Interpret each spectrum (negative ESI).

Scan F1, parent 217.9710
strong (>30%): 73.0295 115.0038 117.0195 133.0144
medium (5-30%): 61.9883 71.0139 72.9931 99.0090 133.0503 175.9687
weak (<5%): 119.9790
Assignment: Unknown. Collision energy 27.5.

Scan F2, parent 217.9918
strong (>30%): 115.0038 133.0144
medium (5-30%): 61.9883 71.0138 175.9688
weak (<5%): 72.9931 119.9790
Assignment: Not annotated. Collision energy 27.5.

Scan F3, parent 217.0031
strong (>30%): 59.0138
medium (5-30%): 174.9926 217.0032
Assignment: Precursor loses C2H2O to 174.9926. Low-mass fragments fit 59.0138 C2H3O2-. Collision energy 27.5.

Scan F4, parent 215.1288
strong (>30%): 153.1286 197.1184 215.1288
medium (5-30%): 122.8943 200.0478
weak (<5%): 61.9883 144.0092 154.1324 186.8981
Assignment: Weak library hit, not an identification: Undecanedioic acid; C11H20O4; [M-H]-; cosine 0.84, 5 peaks. Ranked ion formulas (unconfirmed): C11H19O4-, score 0.96. The first would be C11H20O4 as [M-H]-. If C11H19O4-: assigned ions: 197.1184 C11H17O3-, 153.1286 C10H17O-. Precursor loses H2O to 197.1184. Collision energy 27.5.

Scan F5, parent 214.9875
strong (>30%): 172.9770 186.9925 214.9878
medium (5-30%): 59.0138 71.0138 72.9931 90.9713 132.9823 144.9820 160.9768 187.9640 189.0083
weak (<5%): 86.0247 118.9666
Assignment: Precursor loses CO to 186.9925, C2H2O to 172.9770. Low-mass fragments fit 72.9931 C2HO3-, 71.0138 C3H3O2-, 59.0138 C2H3O2-. Collision energy 27.5.

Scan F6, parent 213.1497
strong (>30%): 213.1497 [C12H21O3- precursor]
medium (5-30%): 183.1391 [C11H19O2-] 195.1391 [C12H19O2-]
Assignment: C12H21O3-; most likely C12H22O3 as [M-H]-. No structure assigned. Collision energy 27.5.

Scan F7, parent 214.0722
strong (>30%): 72.0092 [C2H2NO2-] 107.0505 [C7H7O-] 108.0220 [C6H4O2-•] 118.0664 [C8H8N-] 119.0503 [C8H7O-] 134.0614 [C8H8NO-] 135.0455 [C8H7O2-] 136.0769 [C8H10NO-] 164.0718 180.0668
medium (5-30%): 109.0296 [C6H5O2-] 123.0453 [C7H7O2-] 147.0456 214.0716 [C9H12NO5- precursor]
Assignment: C9H12NO5-; most likely C9H13NO5 as [M-H]-. No structure assigned. Class: Carboxylic acids and derivatives. Collision energy 27.5.

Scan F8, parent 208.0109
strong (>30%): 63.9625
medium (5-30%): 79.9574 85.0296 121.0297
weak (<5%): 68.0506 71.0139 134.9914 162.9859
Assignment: Ranked ion formulas (unconfirmed): C6H10NO3S2-, score 0.66. The first would be C6H11NO3S2 as [M-H]-. If C6H10NO3S2-: fragment formulas: 85.0296 C4H5O2-, 71.0139 C3H3O2-, 68.0506 C4H6N-. Collision energy 27.5.

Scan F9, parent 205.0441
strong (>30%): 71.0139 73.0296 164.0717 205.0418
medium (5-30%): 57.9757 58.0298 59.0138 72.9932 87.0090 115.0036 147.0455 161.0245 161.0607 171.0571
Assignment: Precursor loses H2S to 171.0571. Collision energy 27.5.

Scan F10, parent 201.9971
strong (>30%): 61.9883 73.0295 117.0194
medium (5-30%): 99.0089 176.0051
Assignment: No confident match or formula. Collision energy 27.5.

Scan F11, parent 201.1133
strong (>30%): 201.1134 [C10H17O4- precursor]
medium (5-30%): 97.0659 [C6H9O-] 99.0816 [C6H11O-] 127.1130 [C8H15O-] 183.1032 [C10H15O3-]
weak (<5%): 57.0345 [C3H5O-] 58.0296 59.0139 [C2H3O2-] 125.0972 [C8H13O-] 139.1129 [C9H15O-] 143.0714 [C7H11O3-] 155.1079 [C9H15O2-] 171.1029 [C9H15O3-] 181.0873
Assignment: Best ion formula, uncertain: C10H17O4-. Collision energy 27.5.

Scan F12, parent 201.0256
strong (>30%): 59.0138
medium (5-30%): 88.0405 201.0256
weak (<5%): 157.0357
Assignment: Unknown. Collision energy 27.5.

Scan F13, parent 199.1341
strong (>30%): 199.1340 [C11H19O3- precursor]
medium (5-30%): 162.8392 164.8361
weak (<5%): 57.0346 [C3H5O-] 61.9883 71.0502 [C4H7O-] 83.0503 [C5H7O-] 99.0089 [C4H3O3-] 99.0817 [C6H11O-] 111.0088 125.0973 [C8H13O-] 155.1077 [C9H15O2-] 155.1441 [C10H19O-] 156.8951
Assignment: Best ion formula, uncertain: C11H19O3-. Collision energy 27.5.

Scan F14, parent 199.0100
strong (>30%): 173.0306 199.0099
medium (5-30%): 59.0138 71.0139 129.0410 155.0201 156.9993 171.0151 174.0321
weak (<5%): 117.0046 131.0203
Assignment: Precursor loses CO to 171.0151, C2H2O to 156.9993. Collision energy 27.5.

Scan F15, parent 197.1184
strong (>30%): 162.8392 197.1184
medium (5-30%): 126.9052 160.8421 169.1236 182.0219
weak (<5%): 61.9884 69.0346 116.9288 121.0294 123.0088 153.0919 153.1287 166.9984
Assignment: Ion formula C11H17O3-; adduct and structure open. Collision energy 27.5.

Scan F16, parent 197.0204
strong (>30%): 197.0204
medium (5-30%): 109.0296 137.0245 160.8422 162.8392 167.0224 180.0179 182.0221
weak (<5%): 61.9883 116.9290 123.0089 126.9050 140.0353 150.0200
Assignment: Ion formula C7H5N2O5-; adduct and structure open. Collision energy 27.5.

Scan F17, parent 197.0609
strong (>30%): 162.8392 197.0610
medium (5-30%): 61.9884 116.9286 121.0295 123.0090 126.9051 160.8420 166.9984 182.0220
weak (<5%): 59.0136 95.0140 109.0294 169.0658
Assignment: Best ion formula, uncertain: C13H9O2-. Much of the strong signal is not assigned to this ion. Collision energy 27.5.

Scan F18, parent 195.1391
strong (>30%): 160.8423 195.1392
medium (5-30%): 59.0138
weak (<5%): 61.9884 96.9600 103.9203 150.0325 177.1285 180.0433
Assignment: Ion formula C12H19O2-; adduct and structure open. Collision energy 27.5.

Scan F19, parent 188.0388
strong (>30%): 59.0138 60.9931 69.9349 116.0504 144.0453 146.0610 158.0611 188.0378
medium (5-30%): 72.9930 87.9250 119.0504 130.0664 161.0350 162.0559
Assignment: Low-mass fragments fit 72.9930 C2HO3-, 59.0138 C2H3O2-. Collision energy 27.5.

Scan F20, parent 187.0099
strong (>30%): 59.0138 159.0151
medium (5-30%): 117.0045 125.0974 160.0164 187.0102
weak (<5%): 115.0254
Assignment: Precursor loses CO to 159.0151. Collision energy 27.5.

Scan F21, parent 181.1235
strong (>30%): 59.0138 [C2H3O2-] 71.0139 [C3H3O2-] 73.0295 [C3H5O2-] 93.0346 [C6H5O-] 151.0038 166.0272 181.1234 [C11H17O2- precursor]
medium (5-30%): 61.9883 65.0031 [C4HO-] 89.0244 101.0244 109.0295 [C6H5O2-] 137.0248 137.0608 [C8H9O2-]
Assignment: Ion formula C11H17O2-; adduct and structure open. Collision energy 27.5.

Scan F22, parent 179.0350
strong (>30%): 135.0453 [C8H7O2-]
medium (5-30%): 134.0376 179.0351 [C9H7O4- precursor]
Assignment: Likely Caffeic acid, O=C(O)C=Cc1ccc(O)c(O)c1 (C9H8O4, [M-H]-). Class: Cinnamic acids and derivatives. Collision energy 27.5.
Chance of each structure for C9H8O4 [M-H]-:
  Caffeic acid, O=C(O)C=Cc1ccc(O)c(O)c1: 0.87
  not listed: 0.13

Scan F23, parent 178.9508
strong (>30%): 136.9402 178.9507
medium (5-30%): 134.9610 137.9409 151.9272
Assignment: Likely inorganic or metal-containing ion. Collision energy 27.5.

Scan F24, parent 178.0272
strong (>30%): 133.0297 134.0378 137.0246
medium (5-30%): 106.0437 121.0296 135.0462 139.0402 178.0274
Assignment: Precursor loses CO2 to 134.0378. Collision energy 27.5.

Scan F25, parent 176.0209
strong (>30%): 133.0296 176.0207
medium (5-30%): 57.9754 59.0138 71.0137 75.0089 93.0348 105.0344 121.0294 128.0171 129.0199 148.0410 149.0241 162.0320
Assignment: Precursor loses CH4S to 128.0171. Low-mass fragments fit 129.0199 C5H5O4-, 75.0089 C2H3O3-, 71.0137 C3H3O2-, 59.0138 C2H3O2-. Collision energy 27.5.

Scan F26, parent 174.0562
strong (>30%): 174.0562 [C10H8NO2- precursor]
medium (5-30%): 142.0300 159.0328 [C9H5NO2-•]
weak (<5%): 59.0138 [C2H3O2-] 61.9883 65.9985 [C3NO-] 71.0139 [C3H3O2-] 87.0089 94.0380 114.0199 115.0039 131.0377 [C8H5NO-•] 144.0456 [C9H6NO-] 146.0250
Assignment: Tentatively Methyl indole-3-carboxylate, COC(=O)c1c[nH]c2ccccc12 or a related isomer (C10H9NO2, [M-H]-). Collision energy 27.5.
Chance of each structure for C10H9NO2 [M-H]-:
  Methyl indole-3-carboxylate, COC(=O)c1c[nH]c2ccccc12: 0.37
  methyl 2-isocyano-2-phenylacetate, [C-]#[N+]C(C(=O)OC)c1ccccc1: 0.03
  not listed: 0.60

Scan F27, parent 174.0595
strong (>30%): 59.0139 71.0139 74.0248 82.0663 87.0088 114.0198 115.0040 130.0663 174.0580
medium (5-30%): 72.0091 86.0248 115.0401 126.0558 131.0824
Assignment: Precursor loses CH4S to 126.0558. Low-mass fragments fit 86.0248 C3H4NO2-, 82.0663 C5H8N-, 74.0248 C2H4NO2-, 72.0091 C2H2NO2-, 71.0139 C3H3O2-, 59.0139 C2H3O2-. Commonly read as 74.0248 (glycinate), though other structures fit. Collision energy 27.5.

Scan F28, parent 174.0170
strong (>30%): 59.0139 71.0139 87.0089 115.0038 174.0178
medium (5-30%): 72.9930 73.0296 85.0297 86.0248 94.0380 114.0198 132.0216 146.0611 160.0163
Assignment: Low-mass fragments fit 115.0038 C4H3O4-, 86.0248 C3H4NO2-, 72.9930 C2HO3-, 71.0139 C3H3O2-, 59.0139 C2H3O2-. Collision energy 27.5.

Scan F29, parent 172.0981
strong (>30%): 130.0875 [C6H12NO2-]
medium (5-30%): 128.1082 [C7H14NO-] 172.0980 [C8H14NO3- precursor]
Assignment: Tentatively N-acetyl-l-leucine, CC(=O)NC(CC(C)C)C(=O)O or a related isomer (C8H15NO3, [M-H]-). Class: Carboxylic acids and derivatives. Collision energy 27.5.
Chance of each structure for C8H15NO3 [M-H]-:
  N-acetyl-l-leucine, CC(=O)NC(CC(C)C)C(=O)O: 0.52
  N-Acetyl-allo-isoleucine, CCC(C)C(NC(C)=O)C(=O)O: 0.19
  not listed: 0.29

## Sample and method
Organism listed for the study: Raphanus sativus
Instrument: Q Exactive
Dataset: Reference metabolome of Raphanus sativus, several tissues, redundant spectra removed
